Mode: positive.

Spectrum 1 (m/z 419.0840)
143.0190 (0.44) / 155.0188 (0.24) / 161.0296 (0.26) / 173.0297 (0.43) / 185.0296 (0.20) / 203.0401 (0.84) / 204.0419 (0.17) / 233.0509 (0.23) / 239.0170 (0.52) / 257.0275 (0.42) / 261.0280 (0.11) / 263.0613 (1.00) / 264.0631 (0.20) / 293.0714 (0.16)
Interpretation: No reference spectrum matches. Ranked ion formulas (unconfirmed): C18H19N4O4S2+ 0.09. RT = 18 s

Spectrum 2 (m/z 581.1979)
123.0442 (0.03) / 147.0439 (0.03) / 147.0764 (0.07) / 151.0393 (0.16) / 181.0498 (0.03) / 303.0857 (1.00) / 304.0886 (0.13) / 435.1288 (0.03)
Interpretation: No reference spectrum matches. Ranked ion formulas (unconfirmed): C18H37N4O15S+ 0.17. Small ions: 147.0764 C5H11N2O3+. RT = 68 s

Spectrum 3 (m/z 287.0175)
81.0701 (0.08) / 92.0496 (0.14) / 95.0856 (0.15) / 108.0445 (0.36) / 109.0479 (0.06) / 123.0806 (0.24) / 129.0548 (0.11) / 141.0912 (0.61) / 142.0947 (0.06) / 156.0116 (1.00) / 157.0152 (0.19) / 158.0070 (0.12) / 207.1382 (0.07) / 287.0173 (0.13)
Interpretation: Best ion formula, uncertain: C10H10ClN4O2S+. What was isolated is the M+2 isotope of that ion. RT = 124 s

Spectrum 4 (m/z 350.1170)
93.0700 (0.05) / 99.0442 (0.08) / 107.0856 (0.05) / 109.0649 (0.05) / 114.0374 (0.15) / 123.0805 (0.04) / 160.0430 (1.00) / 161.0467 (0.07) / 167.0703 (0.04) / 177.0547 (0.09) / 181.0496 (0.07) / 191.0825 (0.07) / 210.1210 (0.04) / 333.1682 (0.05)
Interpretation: Tentatively Ampicillin, CC1(C)SC2C(NC(=O)C(N)c3ccccc3)C(=O)N2C1C(=O)O or a related isomer (C16H19N3O4S, [M+H]+). This scan alone may not settle the call. RT = 127 s.
Peak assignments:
- 93.0700: C7H9+
- 99.0442: C5H7O2+
- 107.0856: C8H11+
- 109.0649: C7H9O+
- 114.0374: C5H8NS+
- 160.0430: C6H10NO2S+
- 167.0703: C9H11O3+
- 177.0547: C10H9O3+
- 181.0496: C9H9O4+
- 191.0825: C10H11N2O2+
Candidates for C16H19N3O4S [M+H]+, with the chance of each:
- Ampicillin, CC1(C)SC2C(NC(=O)C(N)c3ccccc3)C(=O)N2C1C(=O)O: 0.67
- something else: 0.33

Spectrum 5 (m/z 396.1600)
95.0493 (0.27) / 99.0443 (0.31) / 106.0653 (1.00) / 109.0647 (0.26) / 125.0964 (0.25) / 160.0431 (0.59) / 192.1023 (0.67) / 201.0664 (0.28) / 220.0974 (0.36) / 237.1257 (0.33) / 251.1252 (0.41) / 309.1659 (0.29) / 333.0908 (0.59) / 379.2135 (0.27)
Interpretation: Likely formula C18H25N3O5S ([M+H]+, ion C18H26N3O5S+). Likely class: Carboxylic acids and derivatives. This scan alone may not settle the call. RT = 129 s.
Peak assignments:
- 95.0493: C6H7O+
- 99.0443: C5H7O2+
- 106.0653: C7H8N+
- 109.0647: C7H9O+
- 160.0431: C6H10NO2S+
- 192.1023: C11H14NO2+
- 201.0664: C11H9N2O2+
- 220.0974: C12H14NO3+
- 237.1257: C9H21N2O3S+
- 251.1252: C12H17N3O3+•
- 333.0908: C16H17N2O4S+
Candidates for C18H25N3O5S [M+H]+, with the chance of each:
- CCOC(=O)C(NC(=O)C(N)c1ccccc1)C1NC(C(=O)O)C(C)(C)S1 (in silico): 0.18
- something else: 0.82

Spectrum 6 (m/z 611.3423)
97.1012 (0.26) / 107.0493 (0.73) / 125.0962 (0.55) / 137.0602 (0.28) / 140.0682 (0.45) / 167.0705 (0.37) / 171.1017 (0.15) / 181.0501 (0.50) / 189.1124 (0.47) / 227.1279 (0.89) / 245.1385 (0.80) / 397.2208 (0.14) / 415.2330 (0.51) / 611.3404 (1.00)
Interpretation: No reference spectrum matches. Ranked ion formulas (unconfirmed): C32H51O11+ 0.26. Small ions: 97.1012 C7H13+. RT = 161 s

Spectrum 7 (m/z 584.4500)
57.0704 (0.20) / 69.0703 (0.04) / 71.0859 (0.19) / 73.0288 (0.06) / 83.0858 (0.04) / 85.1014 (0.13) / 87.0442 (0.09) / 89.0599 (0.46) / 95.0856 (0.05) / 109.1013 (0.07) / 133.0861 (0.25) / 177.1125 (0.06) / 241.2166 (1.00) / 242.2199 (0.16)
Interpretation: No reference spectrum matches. Ranked ion formulas (unconfirmed): C33H62NO7+ 0.29. Small ions: 109.1013 C8H13+, 89.0599 C4H9O2+, 87.0442 C4H7O2+, 85.1014 C6H13+, 73.0288 C3H5O2+, 71.0859 C5H11+, 57.0704 C4H9+. Often a marker: 89.0599 (polyethylene glycol unit); isomers are possible. RT = 263 s

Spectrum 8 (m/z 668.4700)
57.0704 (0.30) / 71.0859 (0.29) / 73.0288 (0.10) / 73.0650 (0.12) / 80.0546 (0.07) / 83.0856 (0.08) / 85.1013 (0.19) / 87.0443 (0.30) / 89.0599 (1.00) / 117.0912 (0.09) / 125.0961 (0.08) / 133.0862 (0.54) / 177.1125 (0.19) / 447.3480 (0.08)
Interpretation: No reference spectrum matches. Ranked ion formulas (unconfirmed): C37H66NO9+ 0.18. Small ions: 89.0599 C4H9O2+, 87.0443 C4H7O2+, 85.1013 C6H13+, 83.0856 C6H11+, 73.0288 C3H5O2+, 71.0859 C5H11+, 57.0704 C4H9+. Often a marker: 89.0599 (polyethylene glycol unit); isomers are possible. RT = 270 s

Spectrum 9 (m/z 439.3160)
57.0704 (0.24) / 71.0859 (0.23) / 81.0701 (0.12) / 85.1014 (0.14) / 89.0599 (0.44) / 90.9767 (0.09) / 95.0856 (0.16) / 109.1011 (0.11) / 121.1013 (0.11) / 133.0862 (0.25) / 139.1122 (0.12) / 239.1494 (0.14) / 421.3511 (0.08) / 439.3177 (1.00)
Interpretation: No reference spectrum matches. Ranked ion formulas (unconfirmed): C24H43N2O5+ 0.37. Small ions: 121.1013 C9H13+, 109.1011 C8H13+, 95.0856 C7H11+, 89.0599 C4H9O2+, 85.1014 C6H13+, 81.0701 C6H9+, 71.0859 C5H11+, 57.0704 C4H9+. Often a marker: 89.0599 (polyethylene glycol unit); isomers are possible. RT = 313 s

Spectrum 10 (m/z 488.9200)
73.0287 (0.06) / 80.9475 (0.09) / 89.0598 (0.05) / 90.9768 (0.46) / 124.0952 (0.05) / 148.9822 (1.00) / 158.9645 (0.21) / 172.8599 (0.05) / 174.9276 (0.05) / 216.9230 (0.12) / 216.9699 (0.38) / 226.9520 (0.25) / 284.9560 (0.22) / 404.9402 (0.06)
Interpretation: Reads as inorganic or metal-containing ion. RT = 450 s

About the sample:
Sample origin: Homo sapiens
Acquired on: Q Exactive
Method: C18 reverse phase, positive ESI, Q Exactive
Extract: ethanol-water (9:1)
Time: day 1
Material: oral cavity swab
Tags: SEED, untargeted metabolomics, fecal
Accession: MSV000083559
